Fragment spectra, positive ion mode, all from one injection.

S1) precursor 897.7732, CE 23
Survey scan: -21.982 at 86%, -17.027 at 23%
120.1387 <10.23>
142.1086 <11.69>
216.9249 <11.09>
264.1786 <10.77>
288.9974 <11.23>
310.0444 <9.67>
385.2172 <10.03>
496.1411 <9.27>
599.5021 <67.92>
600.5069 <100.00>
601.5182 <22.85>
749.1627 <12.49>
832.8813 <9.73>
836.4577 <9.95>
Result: The ion is C57H102NO6+. What was isolated is the M+1 isotope of that ion. It comes off at 870 s.

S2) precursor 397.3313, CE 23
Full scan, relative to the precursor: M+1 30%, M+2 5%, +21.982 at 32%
57.0698 <7.40> C4H9+
62.0375 <0.55>
62.9186 <0.68>
67.0542 <1.21> C5H7+
71.0855 <3.35> C5H11+
81.0698 <7.74> C6H9+
83.0854 <0.97> C6H11+
85.1010 <1.36> C6H13+
95.0855 <1.86> C7H11+
99.0804 <1.26> C6H11O+
109.1011 <1.59> C8H13+
127.1116 <11.94> C8H15O+
127.8501 <0.54>
137.1317 <1.24> C10H17+
144.0755 <0.65>
145.1225 <0.81> C8H17O2+
155.1431 <9.88> C10H19O+
155.1663 <0.64>
167.0694 <0.69> C9H11O3+
167.1030 <0.65>
231.8884 <0.62>
253.2159 <0.90> C16H29O2+
273.2930 <0.71>
386.3131 <0.66>
397.3311 <100.00> precursor
Result: The ion is C24H45O4+. Likely class: Fatty Acyls. It comes off at 886 s.
Ranked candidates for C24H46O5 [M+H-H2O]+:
  [2-(hydroxymethyl)-2-(octanoyloxymethyl)butyl] decanoate, CCCCCCCCCC(=O)OCC(CC)(CO)COC(=O)CCCCCCC 0.18
  not listed 0.82

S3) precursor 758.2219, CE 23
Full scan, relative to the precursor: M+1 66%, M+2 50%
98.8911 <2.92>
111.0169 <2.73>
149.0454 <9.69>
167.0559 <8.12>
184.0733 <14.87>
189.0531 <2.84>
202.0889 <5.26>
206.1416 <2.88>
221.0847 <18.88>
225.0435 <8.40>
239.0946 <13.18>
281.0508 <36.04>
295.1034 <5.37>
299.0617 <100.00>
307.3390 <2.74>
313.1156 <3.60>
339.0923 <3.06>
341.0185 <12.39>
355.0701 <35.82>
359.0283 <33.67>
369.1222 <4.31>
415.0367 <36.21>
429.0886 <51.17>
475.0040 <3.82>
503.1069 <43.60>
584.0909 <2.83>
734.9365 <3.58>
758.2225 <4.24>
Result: Formula: undetermined. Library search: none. It comes off at 891 s.

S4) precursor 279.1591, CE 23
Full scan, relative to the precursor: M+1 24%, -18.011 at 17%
95.0132 <10.89> C5H3O2+
136.0361 <9.78>
149.0231 <100.00> C8H5O3+
167.0342 <12.39> C8H7O4+
181.9554 <9.80>
Result: Ion C16H23O4+, likely [M+H]+ of C16H22O4; structure open. Likely class: Benzene and substituted derivatives. It comes off at 895 s.
Ranked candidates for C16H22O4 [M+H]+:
  Diisobutyl phthalate, CC(C)COC(=O)c1ccccc1C(=O)OCC(C)C 0.30
  Dibutyl phthalate, CCCCOC(=O)c1ccccc1C(=O)OCCCC 0.05
  not listed 0.65

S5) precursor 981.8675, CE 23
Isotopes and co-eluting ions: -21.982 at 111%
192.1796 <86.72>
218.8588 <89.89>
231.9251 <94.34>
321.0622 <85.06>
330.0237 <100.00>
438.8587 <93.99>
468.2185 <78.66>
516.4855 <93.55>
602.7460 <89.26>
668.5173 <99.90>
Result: Best ion formula, uncertain: C63H114NO6+. What was isolated is the M+1 isotope of that ion. It comes off at 916 s.

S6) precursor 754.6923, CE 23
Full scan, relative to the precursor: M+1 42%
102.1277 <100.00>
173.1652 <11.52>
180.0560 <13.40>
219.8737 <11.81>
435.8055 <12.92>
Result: Best ion formula, uncertain: C46H92NO6+. It comes off at 918 s.

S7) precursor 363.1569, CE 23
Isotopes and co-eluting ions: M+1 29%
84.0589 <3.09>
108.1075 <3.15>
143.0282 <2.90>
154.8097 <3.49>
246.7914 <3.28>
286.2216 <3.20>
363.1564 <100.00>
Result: Best ion formula, uncertain: C21H24NaO4+. Another ion of the same compound would help confirm this. It comes off at 929 s.

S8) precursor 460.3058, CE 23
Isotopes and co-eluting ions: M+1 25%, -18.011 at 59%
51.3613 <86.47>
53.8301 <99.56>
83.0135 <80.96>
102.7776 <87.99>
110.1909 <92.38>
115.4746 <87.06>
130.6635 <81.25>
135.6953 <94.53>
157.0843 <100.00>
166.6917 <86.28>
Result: Best ion formula, uncertain: C27H42NO5+. Another ion of the same compound would help confirm this. Much of the strong signal is not assigned to this ion. It comes off at 931 s.

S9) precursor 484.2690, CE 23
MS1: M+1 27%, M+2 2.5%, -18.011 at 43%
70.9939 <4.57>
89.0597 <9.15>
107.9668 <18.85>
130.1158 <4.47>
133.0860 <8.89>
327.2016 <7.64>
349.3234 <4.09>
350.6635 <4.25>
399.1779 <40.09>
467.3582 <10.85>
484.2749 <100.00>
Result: Formula: undetermined. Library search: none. It comes off at 932 s.

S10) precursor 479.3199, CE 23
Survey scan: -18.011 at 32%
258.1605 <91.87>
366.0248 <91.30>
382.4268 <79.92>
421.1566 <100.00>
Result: Best ion formula, uncertain: C27H44NO6+. What was isolated is the M+1 isotope of that ion. It comes off at 945 s.

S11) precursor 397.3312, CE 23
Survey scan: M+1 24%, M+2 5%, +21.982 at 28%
55.0544 <0.55> C4H7+
57.0699 <7.84> C4H9+
67.0542 <1.06> C5H7+
71.0855 <3.05> C5H11+
81.0699 <8.06> C6H9+
83.0524 <0.69>
85.1013 <1.44> C6H13+
95.0854 <2.82> C7H11+
99.0804 <2.91> C6H11O+
101.0764 <0.70>
109.1014 <1.58> C8H13+
127.1117 <11.80> C8H15O+
134.1177 <0.76>
137.1324 <1.38> C10H17+
138.8480 <0.55>
144.8216 <0.60>
145.1218 <0.65> C8H17O2+
149.1700 <0.61>
155.1430 <11.17> C10H19O+
225.1843 <0.68> C14H25O2+
248.2866 <0.61>
304.0937 <0.62>
350.8617 <0.62>
397.3313 <100.00> precursor
Result: The ion is C24H45O4+. Likely class: Fatty Acyls. It comes off at 961 s.
Ranked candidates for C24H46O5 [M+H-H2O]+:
  [2-(hydroxymethyl)-2-(octanoyloxymethyl)butyl] decanoate, CCCCCCCCCC(=O)OCC(CC)(CO)COC(=O)CCCCCCC 0.18
  not listed 0.82

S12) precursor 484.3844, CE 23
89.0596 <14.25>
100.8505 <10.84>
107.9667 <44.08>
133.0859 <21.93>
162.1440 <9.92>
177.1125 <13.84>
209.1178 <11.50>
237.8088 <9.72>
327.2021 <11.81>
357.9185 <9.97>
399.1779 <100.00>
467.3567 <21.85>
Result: Ion C24H54NO8+, likely [M+NH4]+ of C24H50O8; structure open. The spectrum may be mixed. It comes off at 962 s.

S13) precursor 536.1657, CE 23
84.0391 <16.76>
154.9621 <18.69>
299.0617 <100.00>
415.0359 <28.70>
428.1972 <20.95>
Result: Reads as siloxane background ion. A better scan would help confirm this. The spectrum may be mixed. It comes off at 979 s.

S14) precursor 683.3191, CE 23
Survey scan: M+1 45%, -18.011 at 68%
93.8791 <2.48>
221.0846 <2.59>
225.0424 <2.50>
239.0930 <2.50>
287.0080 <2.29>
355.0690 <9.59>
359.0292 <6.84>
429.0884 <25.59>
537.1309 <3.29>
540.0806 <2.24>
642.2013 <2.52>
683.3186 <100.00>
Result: Reads as siloxane background ion. It comes off at 991 s.

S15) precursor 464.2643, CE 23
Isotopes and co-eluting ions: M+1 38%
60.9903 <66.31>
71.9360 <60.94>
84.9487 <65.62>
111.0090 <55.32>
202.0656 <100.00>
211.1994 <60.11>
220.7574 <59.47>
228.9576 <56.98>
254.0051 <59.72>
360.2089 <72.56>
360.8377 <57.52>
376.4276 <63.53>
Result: Best ion formula, uncertain: C25H38NO7+. Another ion of the same compound would help confirm this. Much of the strong signal is not assigned to this ion. It comes off at 993 s.

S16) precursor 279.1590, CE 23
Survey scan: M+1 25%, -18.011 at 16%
71.0854 <13.72> C5H11+
71.0927 <9.16>
83.9901 <10.01>
148.1279 <9.55>
149.0234 <100.00> C8H5O3+
167.0336 <12.49> C8H7O4+
Result: [M+H]+ of C16H22O4; a weak lead is MEHP, CCCCC(CC)COC(=O)c1ccccc1C(=O)O or something close to it. Likely class: Benzene and substituted derivatives. It comes off at 1004 s.
Ranked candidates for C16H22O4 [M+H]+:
  MEHP, CCCCC(CC)COC(=O)c1ccccc1C(=O)O 0.32
  Octyl hydrogen phthalate, CCCCCCCCOC(=O)c1ccccc1C(=O)O 0.04
  not listed 0.64

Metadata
Sample origin: Homo sapiens
Mass spectrometer: Thermo Orbitrap Exploris 240
Strain: HFF-hTERT fibroblasts
Material: cultured fibroblast cells
Treatment: mock infection
Time: 72 hours post infection
Sample: chromatography: Reversed phase; Phenomenex Kinetex C18 (100 x 2.1mm,2.6um); infection status: Uninfected
Title: Measuring PC synthesis via Land Cycle in HCMV infected fibroblasts using labeled LPC(17:0).
Accession: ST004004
